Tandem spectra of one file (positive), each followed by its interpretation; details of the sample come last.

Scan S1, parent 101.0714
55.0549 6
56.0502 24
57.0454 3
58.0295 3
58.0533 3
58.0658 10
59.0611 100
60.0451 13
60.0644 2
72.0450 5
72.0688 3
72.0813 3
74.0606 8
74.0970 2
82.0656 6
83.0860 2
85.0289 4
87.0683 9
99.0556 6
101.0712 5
Precursor loses C2H2O to 59.0611, CH3NO to 56.0502. Likely formula C4H8N2O ([M+H]+, ion C4H9N2O+). tR 271 s.

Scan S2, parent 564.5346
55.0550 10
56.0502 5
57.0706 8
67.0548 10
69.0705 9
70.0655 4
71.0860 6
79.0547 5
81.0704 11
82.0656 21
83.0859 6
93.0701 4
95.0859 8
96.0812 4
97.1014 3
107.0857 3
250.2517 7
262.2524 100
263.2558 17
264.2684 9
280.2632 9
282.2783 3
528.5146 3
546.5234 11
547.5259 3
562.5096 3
Precursor loses H2O to 546.5234. Tentatively the lipid Cer 36:2;O2 (C36H69NO3, [M+H]+). tR 249 s.

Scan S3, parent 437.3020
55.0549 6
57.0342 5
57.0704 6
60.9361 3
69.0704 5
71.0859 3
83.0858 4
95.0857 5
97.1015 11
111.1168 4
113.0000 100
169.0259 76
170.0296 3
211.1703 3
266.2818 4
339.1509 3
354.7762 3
Likely formula C22H45O6P ([M+H]+, ion C22H46O6P+). tR 250 s.
Ranked candidates for C22H45O6P [M+H]+: CCCCCCCCC=CCCCCCCCCOCC(O)COP(=O)(O)OC (in silico): 18%; something else: 82%

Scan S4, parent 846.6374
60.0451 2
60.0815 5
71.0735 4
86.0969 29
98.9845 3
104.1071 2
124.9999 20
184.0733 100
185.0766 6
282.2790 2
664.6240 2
Tentative composition C48H90NNaO7P+. Another ion of the same compound would help confirm this. tR 262 s.

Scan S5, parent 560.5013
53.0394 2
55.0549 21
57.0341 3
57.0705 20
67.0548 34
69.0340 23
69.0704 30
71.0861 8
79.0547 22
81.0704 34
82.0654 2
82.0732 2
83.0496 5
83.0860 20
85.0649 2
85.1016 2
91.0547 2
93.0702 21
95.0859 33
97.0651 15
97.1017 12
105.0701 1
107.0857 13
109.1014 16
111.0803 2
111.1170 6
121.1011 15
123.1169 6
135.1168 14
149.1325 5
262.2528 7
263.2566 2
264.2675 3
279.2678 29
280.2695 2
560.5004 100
Likely formula C34H67NO3 ([M+Na]+, ion C34H67NNaO3+). tR 257 s.

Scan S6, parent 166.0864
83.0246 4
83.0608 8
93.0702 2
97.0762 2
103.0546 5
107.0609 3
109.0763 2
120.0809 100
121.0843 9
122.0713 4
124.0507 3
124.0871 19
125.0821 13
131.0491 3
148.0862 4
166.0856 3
Precursor loses CH2O2 to 120.0809. Likely Phenylalanine, NC(Cc1ccccc1)C(=O)O (C9H11NO2, [M+H]+). Likely class: Carboxylic acids and derivatives. tR 270 s.
Ranked candidates for C9H11NO2 [M+H]+: Phenylalanine, NC(Cc1ccccc1)C(=O)O: 89%; something else: 11%

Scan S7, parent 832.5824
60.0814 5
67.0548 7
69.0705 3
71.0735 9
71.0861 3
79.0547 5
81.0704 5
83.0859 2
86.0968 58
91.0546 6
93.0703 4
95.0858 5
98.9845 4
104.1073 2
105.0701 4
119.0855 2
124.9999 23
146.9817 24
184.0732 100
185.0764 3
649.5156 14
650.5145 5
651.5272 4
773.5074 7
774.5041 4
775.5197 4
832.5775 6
Tentative composition C46H84NNaO8P+. Likely class: Glycerophospholipids. tR 272 s.

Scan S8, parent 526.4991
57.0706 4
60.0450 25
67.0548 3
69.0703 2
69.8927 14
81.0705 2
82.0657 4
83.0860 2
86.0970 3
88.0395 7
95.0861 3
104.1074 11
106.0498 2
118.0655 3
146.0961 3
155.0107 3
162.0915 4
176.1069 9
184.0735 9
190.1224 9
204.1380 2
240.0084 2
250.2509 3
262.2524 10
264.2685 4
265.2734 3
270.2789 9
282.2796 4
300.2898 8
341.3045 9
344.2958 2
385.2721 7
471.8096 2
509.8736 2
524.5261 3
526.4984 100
Low-mass fragments fit 146.0961 C10H12N+, 118.0655 C8H8N+, 104.1074 C5H14NO+, 88.0395 C3H6NO2+, 82.0657 C5H8N+, 67.0548 C5H7+, 60.0450 C2H6NO+, 57.0706 C4H9+. Commonly read as 104.1074 (choline), though other structures fit. tR 251 s.

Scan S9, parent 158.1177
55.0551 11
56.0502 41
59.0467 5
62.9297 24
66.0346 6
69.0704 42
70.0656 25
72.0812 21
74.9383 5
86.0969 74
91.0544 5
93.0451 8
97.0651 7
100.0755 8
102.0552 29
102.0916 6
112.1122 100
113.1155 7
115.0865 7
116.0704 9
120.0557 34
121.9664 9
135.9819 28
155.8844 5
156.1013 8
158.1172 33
Precursor loses CH2O2 to 112.1122, C4H8 to 102.0552. Likely formula C8H15NO2 ([M+H]+, ion C8H16NO2+). tR 260 s.
Ranked candidates for C8H15NO2 [M+H]+: 2-(ethenylamino)-4-methylpentanoic acid, C=CNC(CC(C)C)C(=O)O: 12%; 2-methyl-4-(2-methylpropyl)-1,3-oxazolidin-5-one, CC(C)CC1NC(C)OC1=O: 4%; something else: 84%

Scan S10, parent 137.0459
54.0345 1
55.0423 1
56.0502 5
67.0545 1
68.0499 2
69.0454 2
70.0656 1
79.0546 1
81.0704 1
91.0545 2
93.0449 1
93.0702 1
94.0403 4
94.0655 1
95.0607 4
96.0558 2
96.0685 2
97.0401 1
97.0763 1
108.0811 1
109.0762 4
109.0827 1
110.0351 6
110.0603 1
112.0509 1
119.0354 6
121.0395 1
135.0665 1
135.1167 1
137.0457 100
Precursor loses H2O to 119.0354, HCN to 110.0351, HNCO to 94.0403. Likely formula C5H4N4O ([M+H]+, ion C5H5N4O+). tR 251 s.

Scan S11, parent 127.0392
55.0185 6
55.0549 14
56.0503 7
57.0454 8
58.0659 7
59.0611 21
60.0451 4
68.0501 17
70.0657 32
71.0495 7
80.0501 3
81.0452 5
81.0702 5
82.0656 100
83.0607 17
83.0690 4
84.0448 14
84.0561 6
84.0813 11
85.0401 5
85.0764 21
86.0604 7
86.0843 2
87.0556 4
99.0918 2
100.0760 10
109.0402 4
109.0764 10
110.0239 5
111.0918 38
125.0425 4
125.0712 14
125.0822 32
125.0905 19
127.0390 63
Low-mass fragments fit 85.0401 C3H5N2O+, 81.0452 C4H5N2+, 71.0495 C4H7O+, 57.0454 C2H5N2+, 55.0549 C4H7+, 55.0185 C3H3O+. tR 274 s.

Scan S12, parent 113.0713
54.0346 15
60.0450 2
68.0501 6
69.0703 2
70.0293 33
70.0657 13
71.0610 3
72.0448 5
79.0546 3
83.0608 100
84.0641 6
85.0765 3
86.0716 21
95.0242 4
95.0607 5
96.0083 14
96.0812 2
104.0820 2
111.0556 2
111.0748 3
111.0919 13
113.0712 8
Precursor loses CH2O to 83.0608, HNCO to 70.0657. Likely formula C5H8N2O ([M+H]+, ion C5H9N2O+). tR 274 s.

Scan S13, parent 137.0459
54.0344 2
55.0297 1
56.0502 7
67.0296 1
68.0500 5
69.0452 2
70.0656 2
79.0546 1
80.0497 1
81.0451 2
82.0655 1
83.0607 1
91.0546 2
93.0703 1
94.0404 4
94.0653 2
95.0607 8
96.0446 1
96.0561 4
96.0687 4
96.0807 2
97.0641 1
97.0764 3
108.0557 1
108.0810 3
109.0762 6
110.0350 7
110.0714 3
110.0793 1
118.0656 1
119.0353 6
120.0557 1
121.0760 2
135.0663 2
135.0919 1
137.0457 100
Precursor loses H2O to 119.0353, HCN to 110.0350, HNCO to 94.0404. Likely formula C5H4N4O ([M+H]+, ion C5H5N4O+). tR 273 s.

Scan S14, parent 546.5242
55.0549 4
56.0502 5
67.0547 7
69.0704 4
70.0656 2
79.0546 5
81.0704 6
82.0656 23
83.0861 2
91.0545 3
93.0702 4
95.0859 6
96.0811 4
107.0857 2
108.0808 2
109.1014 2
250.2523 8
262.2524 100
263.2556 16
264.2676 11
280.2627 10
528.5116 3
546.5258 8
Tentatively the lipid Cer 36:2;O2 (C36H69NO3, [M+H-H2O]+). tR 249 s.

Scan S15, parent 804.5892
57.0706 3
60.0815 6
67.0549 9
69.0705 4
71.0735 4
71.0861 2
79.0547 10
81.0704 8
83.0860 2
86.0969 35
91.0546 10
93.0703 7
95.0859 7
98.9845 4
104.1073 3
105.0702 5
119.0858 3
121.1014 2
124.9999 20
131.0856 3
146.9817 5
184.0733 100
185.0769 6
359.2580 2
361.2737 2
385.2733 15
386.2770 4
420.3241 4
Tentative composition C47H83NO7P+. tR 263 s.

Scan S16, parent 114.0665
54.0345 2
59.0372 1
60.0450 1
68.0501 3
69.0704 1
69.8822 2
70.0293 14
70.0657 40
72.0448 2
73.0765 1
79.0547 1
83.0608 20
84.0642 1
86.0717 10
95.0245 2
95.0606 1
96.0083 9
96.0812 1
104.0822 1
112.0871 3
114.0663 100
Precursor loses CO to 86.0717. Composition C4H8N3O+; not identified further. tR 247 s.

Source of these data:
Organism: Mus musculus
Instrument: Q Exactive Plus
Run details: time: 10 days of treatment; intestine segment position: A; material: large intestine tissue; treatment: carnitine; health: acute Chagas disease (T. cruzi infected)
Title: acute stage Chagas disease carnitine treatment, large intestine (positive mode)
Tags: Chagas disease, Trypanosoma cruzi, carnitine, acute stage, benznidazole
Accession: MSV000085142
